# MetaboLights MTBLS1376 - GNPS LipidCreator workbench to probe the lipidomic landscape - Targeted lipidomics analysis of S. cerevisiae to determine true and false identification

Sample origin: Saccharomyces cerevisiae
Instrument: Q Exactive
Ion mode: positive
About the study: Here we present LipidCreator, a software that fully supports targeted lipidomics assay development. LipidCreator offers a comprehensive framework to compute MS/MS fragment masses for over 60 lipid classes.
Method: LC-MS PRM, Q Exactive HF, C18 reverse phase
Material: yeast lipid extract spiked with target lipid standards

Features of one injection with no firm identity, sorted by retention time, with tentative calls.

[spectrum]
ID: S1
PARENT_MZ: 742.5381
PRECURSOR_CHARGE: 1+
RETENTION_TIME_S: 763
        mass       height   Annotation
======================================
      72.081            4    C4H10N+
     161.166            2
     170.058           25 C4H13NO4P+
     313.274            3
     573.487          100  C37H65O4+
     694.674            2
     712.886            7
Annotation: Ion C41H77NO8P+, likely [M+H]+ of C41H76NO8P; structure open. Likely class: Glycerophospholipids.
Possible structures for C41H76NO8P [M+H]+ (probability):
- 0.09 CCCCCC=CCC=CCC=CCCCCC(=O)OCC(COP(=O)(O)OCCN(C)C)OC(=O)CCCCCCCCCCCCCCC
- 0.06 CCCCCC=CCC=CCCCCCCCC(=O)OC(COC(=O)CCCCCCCC=CCCCCCC)COP(=O)(O)OCCN(C)C
- 0.03 CCCCC=CCCCCCCCC(=O)OC(COC(=O)CCCCCCCCCC=CCC=CCCCCC)COP(=O)(O)OCCN(C)C
- 0.82 something else

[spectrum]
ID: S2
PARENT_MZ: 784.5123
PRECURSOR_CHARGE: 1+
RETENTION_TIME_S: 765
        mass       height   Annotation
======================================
     120.966            2
     184.073            5 C5H15NO4P+
     207.998          100
     577.519           15  C37H69O4+
     599.500            7
     697.477            4
     784.508           10 C42H75NO10P+ (precursor)
Annotation: Tentative composition C42H75NO10P+. Likely class: Glycerophospholipids.

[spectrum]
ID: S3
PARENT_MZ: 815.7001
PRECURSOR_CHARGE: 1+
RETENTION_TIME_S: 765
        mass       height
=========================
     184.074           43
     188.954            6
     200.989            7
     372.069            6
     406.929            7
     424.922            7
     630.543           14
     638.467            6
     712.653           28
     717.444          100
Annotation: Composition C47H96N2O6P+; not identified further. Much of the strong signal is not assigned to this ion.

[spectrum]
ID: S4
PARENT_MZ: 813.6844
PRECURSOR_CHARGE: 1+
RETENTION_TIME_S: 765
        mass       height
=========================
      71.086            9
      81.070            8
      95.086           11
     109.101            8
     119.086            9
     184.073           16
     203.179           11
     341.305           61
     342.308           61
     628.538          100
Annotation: Composition C47H94N2O6P+; not identified further. A better scan would help confirm this.

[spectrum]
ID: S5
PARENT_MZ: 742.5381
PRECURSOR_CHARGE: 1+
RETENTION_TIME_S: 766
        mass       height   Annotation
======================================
      72.081            4
     100.083            3
     102.898            3
     105.022            3
     158.981            3
     170.058           30 C4H13NO4P+
     178.991            3
     184.074            5 C5H15NO4P+
     573.487          100  C37H65O4+
     712.802           13
Annotation: Ion C41H77NO8P+, likely [M+H]+ of C41H76NO8P; structure open. Likely class: Glycerophospholipids.
Possible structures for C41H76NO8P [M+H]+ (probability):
- 0.09 CCCCCC=CCC=CCC=CCCCCC(=O)OCC(COP(=O)(O)OCCN(C)C)OC(=O)CCCCCCCCCCCCCCC
- 0.06 CCCCCC=CCC=CCCCCCCCC(=O)OC(COC(=O)CCCCCCCC=CCCCCCC)COP(=O)(O)OCCN(C)C
- 0.03 CCCCC=CCCCCCCCC(=O)OC(COC(=O)CCCCCCCCCC=CCC=CCCCCC)COP(=O)(O)OCCN(C)C
- 0.82 something else

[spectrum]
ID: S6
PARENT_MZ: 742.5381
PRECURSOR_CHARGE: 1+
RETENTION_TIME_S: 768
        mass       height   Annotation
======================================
      72.081            3
     170.058           25 C4H13NO4P+
     184.073            7 C5H15NO4P+
     313.274            3
     341.064            2
     367.951            2
     546.792            2
     573.487          100  C37H65O4+
     712.842            7
Annotation: Ion C41H77NO8P+, likely [M+H]+ of C41H76NO8P; structure open. Likely class: Glycerophospholipids.
Possible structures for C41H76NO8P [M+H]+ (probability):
- 0.09 CCCCCC=CCC=CCC=CCCCCC(=O)OCC(COP(=O)(O)OCCN(C)C)OC(=O)CCCCCCCCCCCCCCC
- 0.06 CCCCCC=CCC=CCCCCCCCC(=O)OC(COC(=O)CCCCCCCC=CCCCCCC)COP(=O)(O)OCCN(C)C
- 0.03 CCCCC=CCCCCCCCC(=O)OC(COC(=O)CCCCCCCCCC=CCC=CCCCCC)COP(=O)(O)OCCN(C)C
- 0.82 something else

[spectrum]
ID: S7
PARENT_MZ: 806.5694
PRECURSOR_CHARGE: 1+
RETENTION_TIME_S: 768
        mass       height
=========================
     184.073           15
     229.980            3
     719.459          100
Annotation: Tentative composition C46H81NO8P+.

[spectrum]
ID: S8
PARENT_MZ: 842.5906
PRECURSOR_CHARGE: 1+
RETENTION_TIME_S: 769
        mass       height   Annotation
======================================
      95.945            6
     123.892            7
     147.147            6
     184.073          100 C5H15NO4P+
     266.004           14
     268.095           61 C9H19NO6P+
     544.341           29 C28H51NO7P+
     653.543            7
     712.850           26
     842.587            7 C46H85NO10P+ (precursor)
Annotation: Tentatively the lipid PC 38:4;O2 (C46H84NO10P, [M+H]+).

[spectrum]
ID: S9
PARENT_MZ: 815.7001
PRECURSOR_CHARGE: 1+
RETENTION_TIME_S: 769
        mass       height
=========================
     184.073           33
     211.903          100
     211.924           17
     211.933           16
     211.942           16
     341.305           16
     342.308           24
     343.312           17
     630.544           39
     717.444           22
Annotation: Composition C47H96N2O6P+; not identified further. Much of the strong signal is not assigned to this ion.

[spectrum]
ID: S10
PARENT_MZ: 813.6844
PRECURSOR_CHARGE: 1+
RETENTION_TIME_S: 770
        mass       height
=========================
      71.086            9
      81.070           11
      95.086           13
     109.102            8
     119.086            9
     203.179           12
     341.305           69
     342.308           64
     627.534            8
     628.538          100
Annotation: Tentative composition C47H94N2O6P+. A better scan would help confirm this.

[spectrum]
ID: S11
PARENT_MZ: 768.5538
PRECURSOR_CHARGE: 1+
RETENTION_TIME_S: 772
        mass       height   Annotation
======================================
     170.058            4
     184.073           45 C5H15NO4P+
     192.003          100
     577.519            8  C37H69O4+
     579.525            4
     599.501           20
     621.484            5 C34H70O7P+
     697.475            6
     732.554            4
     754.536            6
Annotation: Ion C43H79NO8P+, likely [M+H]+ of C43H78NO8P; structure open.

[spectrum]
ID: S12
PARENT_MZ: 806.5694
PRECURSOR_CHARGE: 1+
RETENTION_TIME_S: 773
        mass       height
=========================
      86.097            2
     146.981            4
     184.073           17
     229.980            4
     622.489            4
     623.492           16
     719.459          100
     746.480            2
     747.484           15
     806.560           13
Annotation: Tentative composition C46H81NO8P+.

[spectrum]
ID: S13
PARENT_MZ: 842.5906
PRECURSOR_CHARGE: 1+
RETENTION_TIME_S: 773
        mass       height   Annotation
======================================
      77.959            5
     184.073          100 C5H15NO4P+
     266.004            6
     268.095           19 C9H19NO6P+
     305.132            5    C24H17+
     544.341           23 C28H51NO7P+
     635.182            5
     653.537            7  C39H73O7+
     712.552           10 C44H74NO6+
     743.258            5
Annotation: Probably PC 38:4;O2, C46H84NO10P, as [M+H]+.

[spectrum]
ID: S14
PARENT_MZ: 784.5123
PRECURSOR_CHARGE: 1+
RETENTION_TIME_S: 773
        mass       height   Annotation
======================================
     184.073          100 C5H15NO4P+
     185.077           23
     186.078            9
     207.998           27
     577.519            4
     784.503            2
Annotation: Tentatively the lipid PS 36:4 (C42H74NO10P, [M+H]+).

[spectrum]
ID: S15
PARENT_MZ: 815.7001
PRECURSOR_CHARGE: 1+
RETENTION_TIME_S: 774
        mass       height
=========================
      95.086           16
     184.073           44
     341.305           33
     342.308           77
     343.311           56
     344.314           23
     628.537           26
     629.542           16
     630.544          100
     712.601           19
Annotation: Tentative composition C47H96N2O6P+.

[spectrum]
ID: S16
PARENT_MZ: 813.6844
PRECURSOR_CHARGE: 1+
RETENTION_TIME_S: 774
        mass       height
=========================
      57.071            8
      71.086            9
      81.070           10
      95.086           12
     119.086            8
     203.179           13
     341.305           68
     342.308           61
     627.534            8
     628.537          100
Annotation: Fragments with one fitting formula: 119.086 C9H11+, 95.086 C7H11+, 81.070 C6H9+, 71.086 C5H11+.

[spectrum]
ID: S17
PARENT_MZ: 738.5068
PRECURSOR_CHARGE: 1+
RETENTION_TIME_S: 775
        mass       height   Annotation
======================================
      72.081           17    C4H10N+
     101.891            4
     184.073          100 C5H15NO4P+
     185.077            6
     186.078            4
     254.992            4
     566.523            6
     623.504           17 C37H70NO4P+•
     712.463           15
     738.504            5 C41H73NO8P+ (precursor)
Annotation: Tentative composition C41H73NO8P+. Likely class: Glycerophospholipids.

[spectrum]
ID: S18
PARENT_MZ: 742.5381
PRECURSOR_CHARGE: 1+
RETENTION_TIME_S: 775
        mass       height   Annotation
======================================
      96.996            5
     146.982            5
     170.057           25 C4H13NO4P+
     173.186            5
     184.073          100 C5H15NO4P+
     256.810            5
     323.946            7
     573.488           67  C37H65O4+
     648.978            6
     712.469           19
Annotation: Ion C41H77NO8P+, likely [M+H]+ of C41H76NO8P; structure open. Likely class: Glycerophospholipids. A better scan would help confirm this.
Possible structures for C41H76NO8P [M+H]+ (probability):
- 0.07 CCCCCC=CCC=CCCCCCCCC(=O)OCC(COP(=O)(O)OCCN(C)C)OC(=O)CCCCCCCC=CCCCCCC
- 0.06 CCCCCC=CCC=CCCCCCCCC(=O)OC(COC(=O)CCCCCCCC=CCCCCCC)COP(=O)(O)OCCN(C)C
- 0.87 something else

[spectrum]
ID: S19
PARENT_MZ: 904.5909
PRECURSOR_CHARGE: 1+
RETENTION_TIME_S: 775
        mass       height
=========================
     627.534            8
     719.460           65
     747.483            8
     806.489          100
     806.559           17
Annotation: Tentative composition C47H87NO13P+.

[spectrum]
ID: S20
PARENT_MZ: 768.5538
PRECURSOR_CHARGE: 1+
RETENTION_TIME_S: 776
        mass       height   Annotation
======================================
     146.982            9
     184.073          100 C5H15NO4P+
     192.003           78
     571.469            9
     599.503            9  C39H67O4+
     621.485           11 C34H70O7P+
     695.461            9
     732.553            9
     745.478            9
     754.535           15
Annotation: Ion C43H79NO8P+, likely [M+H]+ of C43H78NO8P; structure open.

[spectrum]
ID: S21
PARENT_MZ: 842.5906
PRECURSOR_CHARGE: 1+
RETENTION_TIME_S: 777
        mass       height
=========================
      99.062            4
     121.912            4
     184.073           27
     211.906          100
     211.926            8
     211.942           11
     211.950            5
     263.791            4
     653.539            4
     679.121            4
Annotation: Tentative composition C46H85NO10P+. A better scan would help confirm this. Much of the strong signal is not assigned to this ion.

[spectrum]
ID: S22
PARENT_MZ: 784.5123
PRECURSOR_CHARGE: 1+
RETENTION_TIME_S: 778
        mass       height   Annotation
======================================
     184.073          100 C5H15NO4P+
     185.077           24
     186.078            9
     207.998           14
     577.519            2
Annotation: Tentatively the lipid PS 36:4 (C42H74NO10P, [M+H]+).

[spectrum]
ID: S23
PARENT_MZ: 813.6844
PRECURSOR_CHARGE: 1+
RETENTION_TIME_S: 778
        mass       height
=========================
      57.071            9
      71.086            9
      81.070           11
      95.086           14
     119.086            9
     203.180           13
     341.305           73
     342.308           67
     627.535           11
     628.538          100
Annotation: Fragments with one fitting formula: 119.086 C9H11+, 95.086 C7H11+, 81.070 C6H9+.

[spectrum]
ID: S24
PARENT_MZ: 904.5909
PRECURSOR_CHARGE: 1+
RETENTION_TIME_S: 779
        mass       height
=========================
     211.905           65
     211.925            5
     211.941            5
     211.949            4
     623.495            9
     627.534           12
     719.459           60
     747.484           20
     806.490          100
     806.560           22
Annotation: Tentative composition C47H87NO13P+.

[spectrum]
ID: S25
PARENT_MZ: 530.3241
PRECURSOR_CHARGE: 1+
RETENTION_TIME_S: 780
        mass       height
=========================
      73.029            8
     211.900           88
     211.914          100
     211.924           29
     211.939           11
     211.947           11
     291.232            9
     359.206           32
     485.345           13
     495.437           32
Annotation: Fragments with one fitting formula: 73.029 C3H5O2+.

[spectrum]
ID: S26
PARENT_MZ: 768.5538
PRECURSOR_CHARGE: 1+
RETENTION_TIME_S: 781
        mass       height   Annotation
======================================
     146.982           22
     184.073          100 C5H15NO4P+
     192.003           88
     571.469           12
     599.502           12
     621.486           12 C34H70O7P+
     695.461           11
     732.555            9
     745.478           10
     754.535           23
Annotation: Ion C43H79NO8P+, likely [M+H]+ of C43H78NO8P; structure open.

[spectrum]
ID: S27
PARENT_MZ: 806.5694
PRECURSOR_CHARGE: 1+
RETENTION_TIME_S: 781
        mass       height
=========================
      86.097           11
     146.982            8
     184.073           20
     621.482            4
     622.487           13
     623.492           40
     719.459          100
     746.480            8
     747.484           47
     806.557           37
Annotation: Tentative composition C46H81NO8P+.

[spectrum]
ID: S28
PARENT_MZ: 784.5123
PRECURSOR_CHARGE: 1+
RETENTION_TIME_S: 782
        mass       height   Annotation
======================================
     184.073          100 C5H15NO4P+
     185.077           24
     186.078            9
     207.998           22
     577.519            3
Annotation: Tentatively the lipid PS 36:4 (C42H74NO10P, [M+H]+).

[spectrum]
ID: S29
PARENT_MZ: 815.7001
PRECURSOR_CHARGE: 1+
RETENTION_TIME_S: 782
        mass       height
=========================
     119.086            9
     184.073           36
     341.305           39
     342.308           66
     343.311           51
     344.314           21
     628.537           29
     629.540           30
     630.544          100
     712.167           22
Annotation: Tentative composition C47H96N2O6P+.

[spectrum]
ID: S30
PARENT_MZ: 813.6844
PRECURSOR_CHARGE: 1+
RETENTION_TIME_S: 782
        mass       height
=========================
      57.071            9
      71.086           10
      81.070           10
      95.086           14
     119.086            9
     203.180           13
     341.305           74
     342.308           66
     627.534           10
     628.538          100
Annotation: Fragments with one fitting formula: 119.086 C9H11+, 95.086 C7H11+, 81.070 C6H9+.

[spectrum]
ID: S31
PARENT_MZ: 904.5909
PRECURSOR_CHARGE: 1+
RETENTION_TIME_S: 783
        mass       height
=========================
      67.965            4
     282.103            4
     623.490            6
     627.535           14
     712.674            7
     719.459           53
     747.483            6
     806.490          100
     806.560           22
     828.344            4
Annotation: Tentative composition C47H87NO13P+.

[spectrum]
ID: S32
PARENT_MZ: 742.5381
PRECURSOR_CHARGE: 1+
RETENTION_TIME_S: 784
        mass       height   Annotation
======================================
      72.081          100    C4H10N+
      73.085           13
      96.071            2
     184.073           10 C5H15NO4P+
     192.039            4
     387.176            2
     573.486           11
     696.087            2
     712.836            2
     712.893            3
Annotation: Tentative composition C41H77NO8P+. Likely class: Glycerophospholipids.

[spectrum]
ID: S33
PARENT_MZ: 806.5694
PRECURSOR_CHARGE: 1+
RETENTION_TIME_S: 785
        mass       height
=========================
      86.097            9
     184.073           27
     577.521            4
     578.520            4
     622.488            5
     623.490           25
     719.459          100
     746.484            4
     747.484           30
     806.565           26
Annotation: Tentative composition C46H81NO8P+.

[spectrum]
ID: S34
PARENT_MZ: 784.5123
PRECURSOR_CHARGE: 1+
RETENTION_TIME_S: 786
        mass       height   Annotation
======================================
     184.073          100 C5H15NO4P+
     185.077           24
     186.078            8
     207.998           27
     577.519            4
     784.503            2
Annotation: Tentatively the lipid PS 36:4 (C42H74NO10P, [M+H]+).
